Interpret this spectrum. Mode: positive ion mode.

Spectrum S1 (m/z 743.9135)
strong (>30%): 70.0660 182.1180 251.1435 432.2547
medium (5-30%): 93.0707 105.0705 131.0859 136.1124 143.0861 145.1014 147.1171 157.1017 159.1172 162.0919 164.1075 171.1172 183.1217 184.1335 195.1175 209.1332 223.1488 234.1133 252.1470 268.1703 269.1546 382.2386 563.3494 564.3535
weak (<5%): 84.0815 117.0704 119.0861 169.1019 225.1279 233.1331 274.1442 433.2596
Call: Fragments with one fitting formula: 171.1172 C13H15+, 164.1075 C10H14NO+, 159.1172 C12H15+, 157.1017 C12H13+, 147.1171 C11H15+, 145.1014 C11H13+, 143.0861 C11H11+, 136.1124 C9H14N+, 131.0859 C10H11+, 105.0705 C8H9+, 93.0707 C7H9+. Formula: undetermined. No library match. It comes off at 832 s.

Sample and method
Sample origin: Bacillus amyloliquefaciens
Mass spectrometer: Q Exactive
Preparation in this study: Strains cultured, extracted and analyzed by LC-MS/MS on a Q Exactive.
Strain: GZYCT-4
Dataset: Tiny Earth JGI strains Batch 1
